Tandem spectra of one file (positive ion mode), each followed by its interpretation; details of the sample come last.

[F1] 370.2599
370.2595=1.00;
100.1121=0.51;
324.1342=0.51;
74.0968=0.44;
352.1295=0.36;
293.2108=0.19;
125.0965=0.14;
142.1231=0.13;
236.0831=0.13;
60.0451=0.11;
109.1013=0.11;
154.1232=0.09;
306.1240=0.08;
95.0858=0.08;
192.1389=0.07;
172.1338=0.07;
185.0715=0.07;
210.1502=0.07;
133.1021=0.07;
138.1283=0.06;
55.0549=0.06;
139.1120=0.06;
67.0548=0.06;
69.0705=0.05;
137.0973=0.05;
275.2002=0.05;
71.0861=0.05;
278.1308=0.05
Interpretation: Ion formula C20H36NO5+; adduct and structure open. A better scan would help confirm this. (p = 0.95). Eluted at 10.7 min.
Peaks:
  55.0549 = C4H7+
  60.0451 = C2H6NO+
  67.0548 = C5H7+
  69.0705 = C5H9+
  71.0861 = C5H11+
  74.0968 = C4H12N+
  95.0858 = C7H11+
  100.1121 = C6H14N+
  109.1013 = C8H13+
  125.0965 = C8H13O+
  133.1021 = C10H13+
  138.1283 = C9H16N+
  139.1120 = C9H15O+
  142.1231 = C8H16NO+
  154.1232 = C9H16NO+
  172.1338 = C9H18NO2+
  192.1389 = C12H18NO+
  275.2002 = C18H27O2+ loss of C2H9NO3
  293.2108 = C18H29O3+ loss of C2H7NO2
  370.2595 = C20H36NO5+ precursor

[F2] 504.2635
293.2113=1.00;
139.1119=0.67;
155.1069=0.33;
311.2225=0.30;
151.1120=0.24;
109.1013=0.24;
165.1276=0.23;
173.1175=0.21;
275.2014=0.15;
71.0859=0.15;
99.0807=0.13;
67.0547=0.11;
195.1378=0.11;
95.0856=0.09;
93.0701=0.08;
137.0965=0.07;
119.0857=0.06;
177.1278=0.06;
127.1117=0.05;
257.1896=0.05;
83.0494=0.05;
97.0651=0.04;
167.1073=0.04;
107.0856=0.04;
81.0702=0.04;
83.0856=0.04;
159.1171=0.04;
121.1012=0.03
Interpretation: Candidate ion formulas, none certain: C24H42NO8S+ 0.80. Under C24H42NO8S+: fragment formulas: 311.2225 C18H31O4+, 293.2113 C18H29O3+, 275.2014 C18H27O2+, 257.1896 C18H25O+, 195.1378 C12H19O2+, 177.1278 C12H17O+, 173.1175 C9H17O3+, 167.1073 C10H15O2+, 165.1276 C11H17O+, 155.1069 C9H15O2+, 151.1120 C10H15O+, 139.1119 C9H15O+, 137.0965 C9H13O+, 127.1117 C8H15O+, 119.0857 C9H11+, 109.1013 C8H13+, 107.0856 C8H11+, 99.0807 C6H11O+, 97.0651 C6H9O+, 95.0856 C7H11+, 93.0701 C7H9+, 83.0856 C6H11+, 83.0494 C5H7O+, 81.0702 C6H9+, 71.0859 C5H11+, 67.0547 C5H7+. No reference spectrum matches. Eluted at 10.8 min.

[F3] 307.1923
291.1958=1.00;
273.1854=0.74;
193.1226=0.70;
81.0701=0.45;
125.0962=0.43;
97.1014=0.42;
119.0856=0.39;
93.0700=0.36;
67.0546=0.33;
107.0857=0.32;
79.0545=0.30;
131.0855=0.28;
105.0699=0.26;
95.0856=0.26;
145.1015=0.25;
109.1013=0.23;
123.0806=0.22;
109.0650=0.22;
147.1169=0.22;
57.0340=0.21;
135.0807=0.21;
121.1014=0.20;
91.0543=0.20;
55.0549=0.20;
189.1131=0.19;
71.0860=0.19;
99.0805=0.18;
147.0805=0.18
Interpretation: Ion formula C18H27O4+; adduct and structure open. (p = 0.96). Eluted at 10.9 min.
Peaks:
  55.0549 = C4H7+
  57.0340 = C3H5O+
  67.0546 = C5H7+
  71.0860 = C5H11+
  79.0545 = C6H7+
  81.0701 = C6H9+
  91.0543 = C7H7+
  93.0700 = C7H9+
  95.0856 = C7H11+
  97.1014 = C7H13+
  99.0805 = C6H11O+
  105.0699 = C8H9+
  107.0857 = C8H11+
  109.0650 = C7H9O+
  109.1013 = C8H13+
  119.0856 = C9H11+
  121.1014 = C9H13+
  123.0806 = C8H11O+
  125.0962 = C8H13O+
  131.0855 = C10H11+
  135.0807 = C9H11O+
  145.1015 = C11H13+
  147.0805 = C10H11O+
  147.1169 = C11H15+
  189.1131 = C9H17O4+
  193.1226 = C12H17O2+

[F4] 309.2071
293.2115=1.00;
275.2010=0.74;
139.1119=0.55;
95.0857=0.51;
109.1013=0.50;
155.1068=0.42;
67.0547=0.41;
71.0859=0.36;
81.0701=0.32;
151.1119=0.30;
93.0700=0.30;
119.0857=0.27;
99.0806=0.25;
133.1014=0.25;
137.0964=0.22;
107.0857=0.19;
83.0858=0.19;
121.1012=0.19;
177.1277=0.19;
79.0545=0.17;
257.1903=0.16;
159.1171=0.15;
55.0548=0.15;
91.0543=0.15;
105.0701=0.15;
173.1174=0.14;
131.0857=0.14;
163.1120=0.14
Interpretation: Ion formula C18H29O4+; adduct and structure open. (p = 0.99). Eluted at 10.9 min.
Peaks:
  55.0548 = C4H7+
  67.0547 = C5H7+
  71.0859 = C5H11+
  79.0545 = C6H7+
  81.0701 = C6H9+
  83.0858 = C6H11+
  91.0543 = C7H7+
  93.0700 = C7H9+
  95.0857 = C7H11+
  99.0806 = C6H11O+
  105.0701 = C8H9+
  107.0857 = C8H11+
  109.1013 = C8H13+
  119.0857 = C9H11+
  121.1012 = C9H13+
  131.0857 = C10H11+
  133.1014 = C10H13+
  137.0964 = C9H13O+
  139.1119 = C9H15O+
  151.1119 = C10H15O+
  155.1068 = C9H15O2+
  159.1171 = C12H15+
  163.1120 = C11H15O+
  173.1174 = C9H17O3+
  177.1277 = C12H17O+

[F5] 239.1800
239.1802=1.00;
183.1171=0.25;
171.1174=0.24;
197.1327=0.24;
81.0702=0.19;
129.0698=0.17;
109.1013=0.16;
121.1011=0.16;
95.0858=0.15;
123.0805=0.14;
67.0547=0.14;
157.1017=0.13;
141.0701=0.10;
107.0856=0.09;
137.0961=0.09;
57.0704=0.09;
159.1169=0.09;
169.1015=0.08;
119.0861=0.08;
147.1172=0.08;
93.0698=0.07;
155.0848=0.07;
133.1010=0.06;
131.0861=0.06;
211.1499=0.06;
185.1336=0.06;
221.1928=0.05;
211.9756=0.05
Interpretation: Ion formula probably C18H23+. A better scan would help confirm this. (p = 0.71). Eluted at 11.0 min.
Peaks:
  57.0704 = C4H9+
  67.0547 = C5H7+
  81.0702 = C6H9+
  93.0698 = C7H9+
  95.0858 = C7H11+
  107.0856 = C8H11+
  109.1013 = C8H13+
  119.0861 = C9H11+
  121.1011 = C9H13+
  129.0698 = C10H9+
  131.0861 = C10H11+
  133.1010 = C10H13+
  141.0701 = C11H9+ loss of C7H14
  147.1172 = C11H15+ loss of C7H8
  155.0848 = C12H11+ loss of C6H12
  157.1017 = C12H13+ loss of C6H10
  159.1169 = C12H15+ loss of C6H8
  169.1015 = C13H13+ loss of C5H10
  171.1174 = C13H15+ loss of C5H8
  183.1171 = C14H15+ loss of C4H8
  185.1336 = C14H17+ loss of C4H6
  197.1327 = C15H17+ loss of C3H6
  239.1802 = C18H23+ precursor

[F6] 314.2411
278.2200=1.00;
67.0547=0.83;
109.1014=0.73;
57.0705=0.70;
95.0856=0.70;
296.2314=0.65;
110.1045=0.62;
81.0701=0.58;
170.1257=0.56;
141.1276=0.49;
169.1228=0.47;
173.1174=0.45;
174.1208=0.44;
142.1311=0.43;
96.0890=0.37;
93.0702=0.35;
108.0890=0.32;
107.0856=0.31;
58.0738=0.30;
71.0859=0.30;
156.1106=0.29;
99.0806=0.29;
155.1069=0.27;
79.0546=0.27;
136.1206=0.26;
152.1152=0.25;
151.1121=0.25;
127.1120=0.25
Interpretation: Losses from the precursor: H2O to 296.2314, 2 H2O to 278.2200. Low-mass fragments fit 109.1014 C8H13+, 107.0856 C8H11+, 99.0806 C6H11O+, 95.0856 C7H11+, 93.0702 C7H9+, 81.0701 C6H9+, 79.0546 C6H7+, 71.0859 C5H11+, 67.0547 C5H7+, 57.0705 C4H9+. No confident formula. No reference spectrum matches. Eluted at 11.0 min.

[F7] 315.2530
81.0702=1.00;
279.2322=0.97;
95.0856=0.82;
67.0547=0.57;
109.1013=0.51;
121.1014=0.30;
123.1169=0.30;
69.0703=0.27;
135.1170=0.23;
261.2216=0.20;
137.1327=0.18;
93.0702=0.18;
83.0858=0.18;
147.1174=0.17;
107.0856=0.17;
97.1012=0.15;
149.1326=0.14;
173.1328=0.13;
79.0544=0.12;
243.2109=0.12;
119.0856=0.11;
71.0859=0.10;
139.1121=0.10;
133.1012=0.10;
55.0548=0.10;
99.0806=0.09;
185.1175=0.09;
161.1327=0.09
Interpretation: C18H35O4+; most likely C18H34O4 as [M+H]+. No structure assigned. Likely class: Fatty Acyls. (p = 0.92). Eluted at 11.1 min.
Peaks:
  55.0548 = C4H7+
  67.0547 = C5H7+
  69.0703 = C5H9+
  71.0859 = C5H11+
  79.0544 = C6H7+
  81.0702 = C6H9+
  83.0858 = C6H11+
  93.0702 = C7H9+
  95.0856 = C7H11+
  97.1012 = C7H13+
  99.0806 = C6H11O+
  107.0856 = C8H11+
  109.1013 = C8H13+
  119.0856 = C9H11+
  121.1014 = C9H13+
  123.1169 = C9H15+
  133.1012 = C10H13+
  135.1170 = C10H15+
  137.1327 = C10H17+
  139.1121 = C9H15O+
  147.1174 = C11H15+
  149.1326 = C11H17+
  161.1327 = C12H17+
  173.1328 = C13H17+
  185.1175 = C10H17O3+
  243.2109 = C18H27+ loss of H8O4
  261.2216 = C18H29O+ loss of 3 H2O
  279.2322 = C18H31O2+ loss of 2 H2O

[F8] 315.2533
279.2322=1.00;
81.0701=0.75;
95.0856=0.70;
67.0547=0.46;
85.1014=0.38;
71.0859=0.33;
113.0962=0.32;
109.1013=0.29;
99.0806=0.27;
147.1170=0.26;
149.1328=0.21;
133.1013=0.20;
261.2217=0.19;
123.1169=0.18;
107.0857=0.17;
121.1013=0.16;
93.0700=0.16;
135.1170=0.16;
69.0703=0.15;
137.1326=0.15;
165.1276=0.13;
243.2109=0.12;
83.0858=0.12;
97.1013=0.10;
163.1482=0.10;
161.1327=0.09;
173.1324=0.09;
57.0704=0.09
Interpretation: C18H35O4+; most likely C18H34O4 as [M+H]+. No structure assigned. Likely class: Fatty Acyls. (p = 0.93). Eluted at 11.2 min.
Peaks:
  57.0704 = C4H9+
  67.0547 = C5H7+
  69.0703 = C5H9+
  71.0859 = C5H11+
  81.0701 = C6H9+
  83.0858 = C6H11+
  85.1014 = C6H13+
  93.0700 = C7H9+
  95.0856 = C7H11+
  97.1013 = C7H13+
  99.0806 = C6H11O+
  107.0857 = C8H11+
  109.1013 = C8H13+
  113.0962 = C7H13O+
  121.1013 = C9H13+
  123.1169 = C9H15+
  133.1013 = C10H13+
  135.1170 = C10H15+
  137.1326 = C10H17+
  147.1170 = C11H15+
  149.1328 = C11H17+
  161.1327 = C12H17+
  163.1482 = C12H19+
  165.1276 = C11H17O+
  173.1324 = C13H17+
  243.2109 = C18H27+ loss of H8O4
  261.2217 = C18H29O+ loss of 3 H2O
  279.2322 = C18H31O2+ loss of 2 H2O

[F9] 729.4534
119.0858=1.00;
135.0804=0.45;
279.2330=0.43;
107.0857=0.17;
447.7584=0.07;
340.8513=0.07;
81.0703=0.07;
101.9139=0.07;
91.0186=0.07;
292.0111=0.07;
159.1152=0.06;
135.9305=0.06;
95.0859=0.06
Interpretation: Low-mass fragments fit 135.0804 C9H11O+, 119.0858 C9H11+, 107.0857 C8H11+, 95.0859 C7H11+, 81.0703 C6H9+. Candidate ion formulas, none certain: C37H65N2O12+ 0.34. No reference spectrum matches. Eluted at 11.2 min.

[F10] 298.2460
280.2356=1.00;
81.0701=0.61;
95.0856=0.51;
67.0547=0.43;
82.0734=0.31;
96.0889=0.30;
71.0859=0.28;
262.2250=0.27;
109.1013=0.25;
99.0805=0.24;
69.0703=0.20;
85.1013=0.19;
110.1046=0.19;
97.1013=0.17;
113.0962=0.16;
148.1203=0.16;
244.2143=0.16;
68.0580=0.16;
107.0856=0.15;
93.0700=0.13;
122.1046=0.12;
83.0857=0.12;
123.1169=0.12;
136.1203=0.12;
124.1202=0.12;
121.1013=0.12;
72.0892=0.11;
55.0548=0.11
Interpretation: Ion formula C18H33O3+; adduct and structure open. The selected precursor is its M+1 isotope peak. (p = 0.97). Eluted at 11.2 min.

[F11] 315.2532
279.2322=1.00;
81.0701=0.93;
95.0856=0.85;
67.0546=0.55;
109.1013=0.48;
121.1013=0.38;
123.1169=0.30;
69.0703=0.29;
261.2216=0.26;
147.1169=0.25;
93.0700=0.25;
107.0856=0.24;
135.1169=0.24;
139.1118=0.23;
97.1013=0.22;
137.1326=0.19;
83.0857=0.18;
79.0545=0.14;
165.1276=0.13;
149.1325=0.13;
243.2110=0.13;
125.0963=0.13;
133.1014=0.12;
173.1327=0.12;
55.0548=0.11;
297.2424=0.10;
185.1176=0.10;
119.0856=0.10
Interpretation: C18H35O4+; most likely C18H34O4 as [M+H]+. No structure assigned. Likely class: Fatty Acyls. (p = 0.92). Eluted at 11.3 min.
Peaks:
  55.0548 = C4H7+
  67.0546 = C5H7+
  69.0703 = C5H9+
  79.0545 = C6H7+
  81.0701 = C6H9+
  83.0857 = C6H11+
  93.0700 = C7H9+
  95.0856 = C7H11+
  97.1013 = C7H13+
  107.0856 = C8H11+
  109.1013 = C8H13+
  119.0856 = C9H11+
  121.1013 = C9H13+
  123.1169 = C9H15+
  125.0963 = C8H13O+
  133.1014 = C10H13+
  135.1169 = C10H15+
  137.1326 = C10H17+
  139.1118 = C9H15O+
  147.1169 = C11H15+
  149.1325 = C11H17+
  165.1276 = C11H17O+
  173.1327 = C13H17+
  185.1176 = C10H17O3+
  243.2110 = C18H27+ loss of H8O4
  261.2216 = C18H29O+ loss of 3 H2O
  279.2322 = C18H31O2+ loss of 2 H2O
  297.2424 = C18H33O3+ loss of H2O

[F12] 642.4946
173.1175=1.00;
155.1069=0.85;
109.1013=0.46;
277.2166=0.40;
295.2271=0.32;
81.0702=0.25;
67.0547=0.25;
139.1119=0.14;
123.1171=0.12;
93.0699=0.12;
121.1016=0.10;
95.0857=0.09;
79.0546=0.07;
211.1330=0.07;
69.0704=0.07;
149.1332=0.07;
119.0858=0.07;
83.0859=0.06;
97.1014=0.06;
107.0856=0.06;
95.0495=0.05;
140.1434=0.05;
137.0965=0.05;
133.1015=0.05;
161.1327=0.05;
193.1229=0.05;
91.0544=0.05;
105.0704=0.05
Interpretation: Candidate ion formulas, none certain: C36H68NO8+ 0.87. Under C36H68NO8+: fragment formulas: 295.2271 C18H31O3+, 277.2166 C18H29O2+, 211.1330 C12H19O3+, 193.1229 C12H17O2+, 173.1175 C9H17O3+, 161.1327 C12H17+, 155.1069 C9H15O2+, 149.1332 C11H17+, 140.1434 C9H18N+, 139.1119 C9H15O+, 137.0965 C9H13O+, 133.1015 C10H13+, 123.1171 C9H15+, 121.1016 C9H13+, 119.0858 C9H11+, 109.1013 C8H13+, 107.0856 C8H11+, 105.0704 C8H9+, 97.1014 C7H13+, 95.0857 C7H11+, 95.0495 C6H7O+, 93.0699 C7H9+, 91.0544 C7H7+, 83.0859 C6H11+, 81.0702 C6H9+, 79.0546 C6H7+, 69.0704 C5H9+, 67.0547 C5H7+. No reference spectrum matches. Eluted at 11.4 min.

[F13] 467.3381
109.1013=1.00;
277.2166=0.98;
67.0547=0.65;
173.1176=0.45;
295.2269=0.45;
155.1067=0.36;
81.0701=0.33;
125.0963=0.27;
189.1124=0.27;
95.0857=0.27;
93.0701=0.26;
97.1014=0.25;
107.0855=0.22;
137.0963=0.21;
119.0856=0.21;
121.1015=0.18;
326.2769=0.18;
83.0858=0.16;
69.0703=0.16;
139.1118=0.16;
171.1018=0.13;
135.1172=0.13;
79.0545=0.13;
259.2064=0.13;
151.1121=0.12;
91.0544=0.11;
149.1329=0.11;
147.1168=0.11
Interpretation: Ion formula probably C27H47O6+. (p = 0.60). Eluted at 11.4 min.
Peaks:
  67.0547 = C5H7+
  69.0703 = C5H9+
  79.0545 = C6H7+
  81.0701 = C6H9+
  83.0858 = C6H11+
  91.0544 = C7H7+
  93.0701 = C7H9+
  95.0857 = C7H11+
  97.1014 = C7H13+
  107.0855 = C8H11+
  109.1013 = C8H13+
  119.0856 = C9H11+
  121.1015 = C9H13+
  125.0963 = C8H13O+
  135.1172 = C10H15+
  137.0963 = C9H13O+
  139.1118 = C9H15O+
  147.1168 = C11H15+
  149.1329 = C11H17+
  151.1121 = C10H15O+
  155.1067 = C9H15O2+
  171.1018 = C9H15O3+
  173.1176 = C9H17O3+
  189.1124 = C9H17O4+
  259.2064 = C18H27O+
  277.2166 = C18H29O2+
  295.2269 = C18H31O3+

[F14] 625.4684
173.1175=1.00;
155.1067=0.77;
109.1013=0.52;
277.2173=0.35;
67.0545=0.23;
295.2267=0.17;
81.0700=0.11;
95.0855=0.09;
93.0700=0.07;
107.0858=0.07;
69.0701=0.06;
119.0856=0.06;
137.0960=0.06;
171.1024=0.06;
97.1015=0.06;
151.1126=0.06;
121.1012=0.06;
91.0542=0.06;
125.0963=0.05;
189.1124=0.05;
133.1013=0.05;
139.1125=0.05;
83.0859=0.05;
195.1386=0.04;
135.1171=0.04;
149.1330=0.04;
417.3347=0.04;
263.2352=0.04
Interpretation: A weak lead: FA 18:2;O2, C18H32O4, [2M+H]+. This ion alone may not settle the call. (p = 0.50). Eluted at 11.4 min.
Peaks:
  67.0545 = C5H7+
  69.0701 = C5H9+
  81.0700 = C6H9+
  83.0859 = C6H11+
  91.0542 = C7H7+
  93.0700 = C7H9+
  95.0855 = C7H11+
  97.1015 = C7H13+
  107.0858 = C8H11+
  109.1013 = C8H13+
  119.0856 = C9H11+
  121.1012 = C9H13+
  125.0963 = C8H13O+
  133.1013 = C10H13+
  137.0960 = C9H13O+
  139.1125 = C9H15O+
  151.1126 = C10H15O+
  155.1067 = C9H15O2+
  171.1024 = C9H15O3+
  173.1175 = C9H17O3+
  189.1124 = C9H17O4+
  195.1386 = C12H19O2+
  277.2173 = C18H29O2+
  295.2267 = C18H31O3+

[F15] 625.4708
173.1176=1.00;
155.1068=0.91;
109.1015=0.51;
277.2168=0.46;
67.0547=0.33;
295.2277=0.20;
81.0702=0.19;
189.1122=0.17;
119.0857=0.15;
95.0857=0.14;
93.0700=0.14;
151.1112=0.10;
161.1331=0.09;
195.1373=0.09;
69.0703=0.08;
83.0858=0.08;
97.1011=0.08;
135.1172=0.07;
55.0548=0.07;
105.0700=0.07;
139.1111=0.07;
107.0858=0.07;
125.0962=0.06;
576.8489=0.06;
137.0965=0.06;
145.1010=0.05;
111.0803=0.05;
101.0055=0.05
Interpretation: Low-mass fragments fit 173.1176 C9H17O3+, 161.1331 C12H17+, 155.1068 C9H15O2+, 145.1010 C11H13+, 137.0965 C9H13O+, 135.1172 C10H15+, 125.0962 C8H13O+, 119.0857 C9H11+, 111.0803 C7H11O+, 109.1015 C8H13+, 107.0858 C8H11+, 105.0700 C8H9+, 97.1011 C7H13+, 95.0857 C7H11+, 93.0700 C7H9+, 83.0858 C6H11+, 81.0702 C6H9+, 69.0703 C5H9+, 67.0547 C5H7+, 55.0548 C4H7+. No confident formula. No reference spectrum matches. Eluted at 11.4 min.

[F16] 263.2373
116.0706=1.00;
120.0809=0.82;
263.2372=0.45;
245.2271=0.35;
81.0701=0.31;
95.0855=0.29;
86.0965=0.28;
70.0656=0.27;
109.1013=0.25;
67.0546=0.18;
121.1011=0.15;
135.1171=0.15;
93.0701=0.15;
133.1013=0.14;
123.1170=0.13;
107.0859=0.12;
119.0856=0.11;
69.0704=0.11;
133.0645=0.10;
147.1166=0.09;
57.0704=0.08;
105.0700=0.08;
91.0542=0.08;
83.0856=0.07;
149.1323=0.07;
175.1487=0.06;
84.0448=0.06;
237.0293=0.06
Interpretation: Losses from the precursor: H2O to 245.2271. Low-mass fragments fit 149.1323 C11H17+, 147.1166 C11H15+, 135.1171 C10H15+, 133.1013 C10H13+, 123.1170 C9H15+, 121.1011 C9H13+, 119.0856 C9H11+, 109.1013 C8H13+, 107.0859 C8H11+, 105.0700 C8H9+, 95.0855 C7H11+, 93.0701 C7H9+, 91.0542 C7H7+, 83.0856 C6H11+, 81.0701 C6H9+, 69.0704 C5H9+, 67.0546 C5H7+, 57.0704 C4H9+. No confident formula. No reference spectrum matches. Eluted at 11.5 min.

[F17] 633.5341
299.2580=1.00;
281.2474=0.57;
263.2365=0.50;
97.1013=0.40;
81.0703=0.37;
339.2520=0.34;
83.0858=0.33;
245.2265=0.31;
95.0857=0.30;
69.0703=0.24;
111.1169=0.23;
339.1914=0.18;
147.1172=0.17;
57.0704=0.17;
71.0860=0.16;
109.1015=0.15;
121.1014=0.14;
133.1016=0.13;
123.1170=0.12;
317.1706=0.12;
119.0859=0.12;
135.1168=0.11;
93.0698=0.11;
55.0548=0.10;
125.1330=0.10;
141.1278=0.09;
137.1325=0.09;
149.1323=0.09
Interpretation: Low-mass fragments fit 149.1323 C11H17+, 147.1172 C11H15+, 141.1278 C9H17O+, 137.1325 C10H17+, 135.1168 C10H15+, 133.1016 C10H13+, 125.1330 C9H17+, 123.1170 C9H15+, 121.1014 C9H13+, 119.0859 C9H11+, 111.1169 C8H15+, 109.1015 C8H13+, 97.1013 C7H13+, 95.0857 C7H11+, 93.0698 C7H9+, 83.0858 C6H11+, 81.0703 C6H9+, 71.0860 C5H11+, 69.0703 C5H9+, 57.0704 C4H9+, 55.0548 C4H7+. No confident formula. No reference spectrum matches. Eluted at 11.6 min.

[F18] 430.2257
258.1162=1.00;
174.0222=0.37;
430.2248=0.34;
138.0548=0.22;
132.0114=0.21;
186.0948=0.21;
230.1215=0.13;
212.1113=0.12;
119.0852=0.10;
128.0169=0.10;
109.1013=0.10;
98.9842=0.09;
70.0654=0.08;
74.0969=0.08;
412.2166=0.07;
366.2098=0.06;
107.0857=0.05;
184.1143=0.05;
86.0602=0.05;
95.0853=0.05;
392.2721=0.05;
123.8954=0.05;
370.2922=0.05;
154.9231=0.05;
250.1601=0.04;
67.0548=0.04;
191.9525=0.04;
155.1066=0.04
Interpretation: Ion formula probably C21H36NO6S+. (p = 0.64). Eluted at 11.6 min.
Peaks:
  67.0548 = C5H7+
  70.0654 = C4H8N+
  74.0969 = C4H12N+
  86.0602 = C4H8NO+
  95.0853 = C7H11+
  107.0857 = C8H11+
  109.1013 = C8H13+
  119.0852 = C9H11+
  128.0169 = C5H6NOS+
  132.0114 = C4H6NO2S+
  138.0548 = C7H8NO2+
  155.1066 = C9H15O2+
  174.0222 = C6H8NO3S+
  186.0948 = C9H16NOS+
  212.1113 = C11H18NOS+
  230.1215 = C11H20NO2S+
  258.1162 = C12H20NO3S+
  366.2098 = C20H32NO3S+ loss of CH2O2 + H2O
  412.2166 = C21H34NO5S+ loss of H2O
  430.2248 = C21H36NO6S+ precursor

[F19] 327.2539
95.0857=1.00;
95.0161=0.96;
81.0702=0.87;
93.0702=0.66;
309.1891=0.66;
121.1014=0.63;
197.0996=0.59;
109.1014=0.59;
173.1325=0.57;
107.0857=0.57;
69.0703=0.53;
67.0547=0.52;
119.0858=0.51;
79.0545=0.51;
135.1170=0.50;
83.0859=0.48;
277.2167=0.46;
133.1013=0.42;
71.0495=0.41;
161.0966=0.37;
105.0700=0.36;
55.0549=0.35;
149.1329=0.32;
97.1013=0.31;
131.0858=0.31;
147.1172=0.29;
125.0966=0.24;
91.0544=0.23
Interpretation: Low-mass fragments fit 149.1329 C11H17+, 135.1170 C10H15+, 125.0966 C8H13O+, 121.1014 C9H13+, 119.0858 C9H11+, 109.1014 C8H13+, 107.0857 C8H11+, 105.0700 C8H9+, 97.1013 C7H13+, 95.0857 C7H11+, 93.0702 C7H9+, 91.0544 C7H7+, 83.0859 C6H11+, 81.0702 C6H9+, 79.0545 C6H7+, 71.0495 C4H7O+, 69.0703 C5H9+, 67.0547 C5H7+. No confident formula. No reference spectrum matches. Eluted at 11.7 min.

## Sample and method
Organism: Bacteroides thetaiotaomicron
Acquired on: Q Exactive
Medium: PSB
Method: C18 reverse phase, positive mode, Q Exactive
Extract: C18 SPE, methanol-water (1:1)
Strain: VPI-5482
Treatment: Tomato extract
Time: 72 h
Project: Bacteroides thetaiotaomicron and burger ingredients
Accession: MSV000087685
